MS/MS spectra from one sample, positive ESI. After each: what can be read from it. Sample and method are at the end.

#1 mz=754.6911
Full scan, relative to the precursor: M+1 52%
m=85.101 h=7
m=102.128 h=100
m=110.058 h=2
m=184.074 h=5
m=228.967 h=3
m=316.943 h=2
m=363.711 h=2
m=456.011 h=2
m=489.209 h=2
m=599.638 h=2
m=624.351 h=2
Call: Ion formula probably C46H92NO6+. Confidence 0.87. RT 561 s. Energy setting: 23.
Assigned peaks: m/z 85.101 C6H13+

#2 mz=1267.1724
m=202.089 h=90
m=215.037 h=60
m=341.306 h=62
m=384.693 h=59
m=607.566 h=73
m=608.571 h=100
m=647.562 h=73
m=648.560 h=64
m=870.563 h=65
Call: Ion formula probably C78H156NO10+. This ion alone may not settle the call. Some main peaks are unassigned, so the spectrum may be mixed. RT 564 s. Energy setting: 23.

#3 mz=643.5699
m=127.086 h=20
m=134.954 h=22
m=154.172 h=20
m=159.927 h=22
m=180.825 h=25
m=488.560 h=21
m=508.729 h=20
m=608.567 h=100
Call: Composition C38H76NO6+; not identified further. What was isolated is the M+1 isotope of that ion. The spectrum may be mixed. RT 562 s. Energy setting: 23.

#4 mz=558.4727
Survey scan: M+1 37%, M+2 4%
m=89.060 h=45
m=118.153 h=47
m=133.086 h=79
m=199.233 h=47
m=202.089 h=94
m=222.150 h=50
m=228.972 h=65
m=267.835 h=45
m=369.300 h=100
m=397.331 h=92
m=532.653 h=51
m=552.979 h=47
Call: Ion formula probably C32H64NO6+. Some main peaks are unassigned, so the spectrum may be mixed. RT 558 s. Energy setting: 23.

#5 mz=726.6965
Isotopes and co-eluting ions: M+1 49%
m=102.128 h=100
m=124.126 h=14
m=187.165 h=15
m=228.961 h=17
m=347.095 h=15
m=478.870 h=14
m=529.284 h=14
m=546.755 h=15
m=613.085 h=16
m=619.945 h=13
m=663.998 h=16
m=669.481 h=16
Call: Ion formula probably C45H92NO5+. RT 561 s. Energy setting: 23.

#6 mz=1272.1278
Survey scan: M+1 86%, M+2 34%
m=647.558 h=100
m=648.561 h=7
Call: Ion formula probably C78H152NaO10+. Some main peaks are unassigned, so the spectrum may be mixed. RT 563 s. Energy setting: 23.

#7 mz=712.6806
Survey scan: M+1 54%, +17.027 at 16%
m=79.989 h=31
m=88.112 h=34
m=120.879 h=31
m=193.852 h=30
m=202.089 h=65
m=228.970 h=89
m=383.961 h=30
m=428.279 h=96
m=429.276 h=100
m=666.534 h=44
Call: Ion formula probably C44H90NO5+. A better scan would help confirm this. RT 563 s. Energy setting: 23.

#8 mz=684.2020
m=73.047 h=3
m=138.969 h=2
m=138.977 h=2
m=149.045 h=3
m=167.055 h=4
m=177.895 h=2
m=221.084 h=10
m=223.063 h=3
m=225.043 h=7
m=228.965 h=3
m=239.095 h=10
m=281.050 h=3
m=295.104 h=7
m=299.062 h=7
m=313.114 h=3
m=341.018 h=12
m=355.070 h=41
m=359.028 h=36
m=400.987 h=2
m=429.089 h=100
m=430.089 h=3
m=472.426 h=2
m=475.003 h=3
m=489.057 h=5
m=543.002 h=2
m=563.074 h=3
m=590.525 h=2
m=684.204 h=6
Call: Likely siloxane background ion. Confidence 0.95. The spectrum may be mixed. RT 565 s. Energy setting: 23.

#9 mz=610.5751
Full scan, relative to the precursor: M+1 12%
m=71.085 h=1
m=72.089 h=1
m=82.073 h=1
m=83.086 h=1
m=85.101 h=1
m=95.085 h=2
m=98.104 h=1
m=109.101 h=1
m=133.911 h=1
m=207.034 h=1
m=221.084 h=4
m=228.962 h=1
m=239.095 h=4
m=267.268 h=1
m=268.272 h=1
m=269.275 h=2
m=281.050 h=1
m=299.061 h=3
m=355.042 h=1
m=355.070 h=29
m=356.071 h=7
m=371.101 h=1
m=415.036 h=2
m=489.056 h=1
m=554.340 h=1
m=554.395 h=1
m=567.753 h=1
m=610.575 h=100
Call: Likely siloxane background ion. Confidence 0.95. RT 565 s. Energy setting: 23.

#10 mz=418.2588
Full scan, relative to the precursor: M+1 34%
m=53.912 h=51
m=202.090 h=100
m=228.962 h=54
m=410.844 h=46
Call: Ion formula probably C24H36NO5+. Some main peaks are unassigned, so the spectrum may be mixed. RT 557 s. Energy setting: 23.

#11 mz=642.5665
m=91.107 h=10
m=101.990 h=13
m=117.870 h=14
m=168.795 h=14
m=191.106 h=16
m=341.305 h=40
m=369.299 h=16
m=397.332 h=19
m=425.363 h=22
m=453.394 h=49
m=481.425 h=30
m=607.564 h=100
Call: Composition C38H76NO6+; not identified further. Class: Glycerolipids. Confidence 0.96. The spectrum may be mixed. RT 562 s. Energy setting: 23.
Assigned peaks: m/z 191.106 C12H15O2+ | m/z 341.305 C21H41O3+ | m/z 397.332 C24H45O4+ | m/z 425.363 C26H49O4+ | m/z 453.394 C28H53O4+ | m/z 481.425 C30H57O4+

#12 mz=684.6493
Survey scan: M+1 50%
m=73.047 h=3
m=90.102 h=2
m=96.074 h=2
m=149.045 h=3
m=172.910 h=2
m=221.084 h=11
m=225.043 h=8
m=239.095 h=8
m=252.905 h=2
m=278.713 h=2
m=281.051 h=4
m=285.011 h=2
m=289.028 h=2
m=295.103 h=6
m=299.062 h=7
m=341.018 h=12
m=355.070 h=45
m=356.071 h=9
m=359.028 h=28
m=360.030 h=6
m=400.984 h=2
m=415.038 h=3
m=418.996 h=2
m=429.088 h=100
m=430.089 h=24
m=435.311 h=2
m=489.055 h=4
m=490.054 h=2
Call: Ion formula probably C42H86NO5+. This spectrum alone may not be enough to confirm it. Some main peaks are unassigned, so the spectrum may be mixed. RT 563 s. Energy setting: 23.

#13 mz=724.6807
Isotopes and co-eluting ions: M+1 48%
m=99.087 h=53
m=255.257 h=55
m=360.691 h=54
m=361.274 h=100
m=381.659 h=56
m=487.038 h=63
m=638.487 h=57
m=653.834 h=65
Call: Ion formula probably C45H90NO5+. RT 565 s. Energy setting: 23.

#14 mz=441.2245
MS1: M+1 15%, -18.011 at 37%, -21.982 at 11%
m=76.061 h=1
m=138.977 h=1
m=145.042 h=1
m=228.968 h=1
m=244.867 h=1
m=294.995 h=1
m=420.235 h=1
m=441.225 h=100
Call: Ion formula probably C24H34NaO6+. This ion alone may not settle the call. RT 565 s. Energy setting: 23.

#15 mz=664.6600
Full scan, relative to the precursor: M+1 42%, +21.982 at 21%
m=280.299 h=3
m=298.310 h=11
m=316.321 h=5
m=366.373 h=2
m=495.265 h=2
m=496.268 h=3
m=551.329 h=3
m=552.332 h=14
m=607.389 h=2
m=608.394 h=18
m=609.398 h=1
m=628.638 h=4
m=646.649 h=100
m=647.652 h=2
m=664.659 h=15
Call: Tentatively the lipid Cer 43:1;O2 (C43H85NO3, [M+H]+). Confidence 0.59. RT 556 s. Energy setting: 23.
Assigned peaks: m/z 298.310 C19H40NO+ | m/z 316.321 C19H42NO2+ | m/z 628.638 C43H82NO+ | m/z 646.649 C43H84NO2+ | m/z 664.659 precursor

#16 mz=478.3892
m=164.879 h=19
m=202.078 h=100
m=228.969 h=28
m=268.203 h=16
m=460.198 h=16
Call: Ion formula probably C29H52NO4+. The spectrum may be mixed. RT 555 s. Energy setting: 23.

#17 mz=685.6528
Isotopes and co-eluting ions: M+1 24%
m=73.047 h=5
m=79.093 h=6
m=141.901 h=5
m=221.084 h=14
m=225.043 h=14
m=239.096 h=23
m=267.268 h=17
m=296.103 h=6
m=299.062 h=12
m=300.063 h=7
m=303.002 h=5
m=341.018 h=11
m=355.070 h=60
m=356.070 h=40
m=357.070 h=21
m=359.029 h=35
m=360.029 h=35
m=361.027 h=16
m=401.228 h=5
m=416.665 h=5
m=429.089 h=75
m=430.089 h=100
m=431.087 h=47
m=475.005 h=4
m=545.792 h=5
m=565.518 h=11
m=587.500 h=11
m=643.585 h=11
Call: Likely siloxane background ion. Confidence 0.95. RT 564 s. Energy setting: 23.

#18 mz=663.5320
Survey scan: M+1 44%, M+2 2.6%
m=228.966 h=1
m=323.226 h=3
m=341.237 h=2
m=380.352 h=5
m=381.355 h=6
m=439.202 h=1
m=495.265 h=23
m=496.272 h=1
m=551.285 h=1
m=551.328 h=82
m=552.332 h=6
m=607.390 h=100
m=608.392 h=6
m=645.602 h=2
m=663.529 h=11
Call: Ion formula probably C39H76KO5+. This ion alone may not settle the call. Some main peaks are unassigned, so the spectrum may be mixed. RT 563 s. Energy setting: 23.

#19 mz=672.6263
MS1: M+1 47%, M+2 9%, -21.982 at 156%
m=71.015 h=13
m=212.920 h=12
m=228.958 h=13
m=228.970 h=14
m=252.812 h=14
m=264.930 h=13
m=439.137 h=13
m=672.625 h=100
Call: Composition C42H83NNaO3+; not identified further. This ion alone may not settle the call. RT 556 s. Energy setting: 23.

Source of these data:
Species: Homo sapiens
MS platform: Thermo Orbitrap Exploris 240
Study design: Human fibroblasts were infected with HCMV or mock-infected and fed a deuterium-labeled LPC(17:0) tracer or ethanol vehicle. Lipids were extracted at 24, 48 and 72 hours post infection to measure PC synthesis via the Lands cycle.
Sample metadata: strain: HFF-hTERT fibroblasts; time: 24 hours post infection; material: cultured fibroblast cells; treatment: mock infection; infection status: Uninfected
Data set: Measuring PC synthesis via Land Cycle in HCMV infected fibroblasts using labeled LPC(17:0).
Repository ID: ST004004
